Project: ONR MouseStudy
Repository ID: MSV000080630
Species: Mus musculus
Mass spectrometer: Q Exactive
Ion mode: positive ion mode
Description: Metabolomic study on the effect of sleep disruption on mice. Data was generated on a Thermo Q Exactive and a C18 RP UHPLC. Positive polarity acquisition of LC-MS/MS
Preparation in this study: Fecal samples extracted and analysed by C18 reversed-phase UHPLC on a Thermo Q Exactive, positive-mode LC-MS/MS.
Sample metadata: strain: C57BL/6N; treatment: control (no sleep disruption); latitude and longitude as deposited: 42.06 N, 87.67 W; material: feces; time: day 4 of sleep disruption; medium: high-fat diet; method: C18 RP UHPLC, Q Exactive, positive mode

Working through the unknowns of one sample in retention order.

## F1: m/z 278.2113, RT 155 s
(278.211, 999) = C17H28NO2+ precursor; (225.113, 54); (186.149, 280) = C10H20NO2+ (C7H8 lost); (161.096, 60) = C11H13O+
(149.024, 57); (126.022, 69); (110.071, 72); (91.054, 579) = C7H7+
(86.097, 182) = C5H12N+; (58.066, 111) = C3H8N+
Annotation: C17H28NO2+; most likely C17H28NO2 as [M]+. No structure assigned.
Chance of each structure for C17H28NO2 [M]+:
- C[N+](C)(CCCCCCCC(=O)O)Cc1ccccc1 (in silico), p=24%
- other, p=76%

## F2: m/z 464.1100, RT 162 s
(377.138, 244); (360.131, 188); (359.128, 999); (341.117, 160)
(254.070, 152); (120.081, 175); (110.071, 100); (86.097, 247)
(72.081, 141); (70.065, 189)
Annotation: Fragments with one fitting formula: 120.081 C8H10N+, 86.097 C5H12N+, 72.081 C4H10N+, 70.065 C4H8N+.

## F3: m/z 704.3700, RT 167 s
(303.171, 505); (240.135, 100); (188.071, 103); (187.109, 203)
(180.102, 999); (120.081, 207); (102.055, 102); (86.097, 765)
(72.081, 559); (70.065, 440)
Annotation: Fragments with one fitting formula: 120.081 C8H10N+, 102.055 C4H8NO2+, 86.097 C5H12N+, 72.081 C4H10N+, 70.065 C4H8N+.

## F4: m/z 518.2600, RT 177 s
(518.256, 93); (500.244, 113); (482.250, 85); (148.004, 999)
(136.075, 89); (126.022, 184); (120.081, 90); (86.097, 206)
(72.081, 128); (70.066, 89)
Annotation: Fragments with one fitting formula: 120.081 C8H10N+, 86.097 C5H12N+, 72.081 C4H10N+, 70.066 C4H8N+.

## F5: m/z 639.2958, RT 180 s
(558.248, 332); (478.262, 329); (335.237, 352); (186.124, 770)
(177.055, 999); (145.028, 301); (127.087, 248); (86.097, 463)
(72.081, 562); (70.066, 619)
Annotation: Fragments with one fitting formula: 86.097 C5H12N+, 72.081 C4H10N+, 70.066 C4H8N+.

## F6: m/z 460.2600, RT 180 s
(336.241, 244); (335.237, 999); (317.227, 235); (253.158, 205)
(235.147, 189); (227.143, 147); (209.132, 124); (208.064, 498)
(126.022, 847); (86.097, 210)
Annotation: Tentative formulas, best first: C28H34N3O3+ 0.32. Fragments with one fitting formula: 86.097 C5H12N+.

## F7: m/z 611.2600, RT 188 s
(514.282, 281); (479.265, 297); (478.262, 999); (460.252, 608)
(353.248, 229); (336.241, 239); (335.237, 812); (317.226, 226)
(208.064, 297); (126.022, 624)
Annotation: Not annotated.

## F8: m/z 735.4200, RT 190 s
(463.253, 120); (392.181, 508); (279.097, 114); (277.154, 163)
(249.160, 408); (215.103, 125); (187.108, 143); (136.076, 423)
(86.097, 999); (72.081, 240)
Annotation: Fragments with one fitting formula: 86.097 C5H12N+, 72.081 C4H10N+.
